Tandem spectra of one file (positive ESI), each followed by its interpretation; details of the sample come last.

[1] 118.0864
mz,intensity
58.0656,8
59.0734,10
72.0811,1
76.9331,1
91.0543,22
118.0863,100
Composition C5H12NO2+; not identified further. Observed at 2.7 min.

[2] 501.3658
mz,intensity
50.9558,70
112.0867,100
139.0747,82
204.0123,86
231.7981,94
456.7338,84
Composition C28H50N2NaO4+; not identified further. This ion alone may not settle the call. Observed at 4.1 min.

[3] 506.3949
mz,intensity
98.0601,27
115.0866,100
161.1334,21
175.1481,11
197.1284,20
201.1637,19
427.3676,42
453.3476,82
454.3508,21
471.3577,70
Composition C29H52N3O4+; not identified further. Likely class: Steroids and steroid derivatives. Observed at 4.5 min.
Annotated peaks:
m/z 471.3577 C29H47N2O3+
m/z 453.3476 C29H45N2O2+
m/z 427.3676 C28H47N2O+
m/z 201.1637 C15H21+
m/z 197.1284 C10H17N2O2+
m/z 175.1481 C13H19+
m/z 161.1334 C12H17+
m/z 115.0866 C5H11N2O+
m/z 98.0601 C5H8NO+
Ranked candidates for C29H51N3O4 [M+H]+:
0.07 CC(CCC(=O)NCCCCNC(N)=O)C1CCC2C3CC(O)C4CC(O)CCC4(C)C3CCC12C
0.05 CC(CCC(=O)NCCCCNC(N)=O)C1CCC2C3CCC4CC(O)CCC4(C)C3CC(O)C12C
0.88 not listed

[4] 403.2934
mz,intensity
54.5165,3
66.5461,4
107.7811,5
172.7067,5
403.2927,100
Composition C22H40N2NaO3+; not identified further. This ion alone may not settle the call. Observed at 4.9 min.

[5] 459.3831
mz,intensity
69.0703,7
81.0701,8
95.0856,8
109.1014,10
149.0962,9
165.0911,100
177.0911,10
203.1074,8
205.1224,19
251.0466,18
C30H51O3+; most likely C30H50O3 as [M+H]+. No structure assigned. Likely class: Prenol lipids. Observed at 7.9 min.
Annotated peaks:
m/z 205.1224 C13H17O2+
m/z 203.1074 C13H15O2+
m/z 177.0911 C11H13O2+
m/z 165.0911 C10H13O2+
m/z 149.0962 C10H13O+
m/z 109.1014 C8H13+
m/z 95.0856 C7H11+
m/z 81.0701 C6H9+
m/z 69.0703 C5H9+
Ranked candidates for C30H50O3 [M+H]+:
0.12 CC(=O)C(C)CCCC(C)CCCC(C)CCCC1(C)CCc2c(C)c(O)c(C)c(C)c2O1
0.88 not listed

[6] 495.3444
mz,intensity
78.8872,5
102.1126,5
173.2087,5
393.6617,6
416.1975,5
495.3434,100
Composition C30H48NaO4+; not identified further. This ion alone may not settle the call. Observed at 7.9 min.

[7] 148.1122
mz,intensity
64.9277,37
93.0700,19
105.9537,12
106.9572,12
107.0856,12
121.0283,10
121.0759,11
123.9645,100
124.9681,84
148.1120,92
Ion formula probably C10H14N+. A better scan would help confirm this. Observed at 8.4 min.

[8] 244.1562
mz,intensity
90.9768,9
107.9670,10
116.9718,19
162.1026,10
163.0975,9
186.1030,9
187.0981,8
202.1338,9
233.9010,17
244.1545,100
Ion formula probably C13H18N5+. This ion alone may not settle the call. Observed at 11.8 min.

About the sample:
Sample origin: Rattus
Mass spectrometer: Q Exactive
Study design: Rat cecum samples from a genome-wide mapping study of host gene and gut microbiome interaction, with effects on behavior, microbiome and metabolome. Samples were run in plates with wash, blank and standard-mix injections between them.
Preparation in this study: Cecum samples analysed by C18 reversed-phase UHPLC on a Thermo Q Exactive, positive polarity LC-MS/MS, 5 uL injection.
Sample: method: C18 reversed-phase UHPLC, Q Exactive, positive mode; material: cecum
Title: SEED - Rat Cecum
